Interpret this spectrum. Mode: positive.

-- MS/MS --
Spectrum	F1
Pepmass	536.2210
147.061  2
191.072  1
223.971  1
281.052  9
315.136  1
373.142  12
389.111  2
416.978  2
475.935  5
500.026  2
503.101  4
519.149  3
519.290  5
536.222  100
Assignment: Composition C24H31N7NaO6+; not identified further. This ion alone may not settle the call. RT 0.5 min.

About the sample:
Organism: Homo sapiens
Study design: Lipidomics of HuH-7_Lok liver cell lines with stable overexpression or shRNA knockdown of NAFLD-associated genes such as PNPLA3, GCKR, PPP1R3B and TM6SF2. All cells were loaded with oleate-BSA before collection. The design compares modified lines with vector or non-targeting controls.
This injection: material: HuH-7_Lok liver cell line cells; strain: HuH-7_Lok; medium: delipidated serum DMEM; genotype: PPP1R3B knockdown (shRNA); treatment: BSA-oleate; dose: 200 µM oleate for 24 h
Data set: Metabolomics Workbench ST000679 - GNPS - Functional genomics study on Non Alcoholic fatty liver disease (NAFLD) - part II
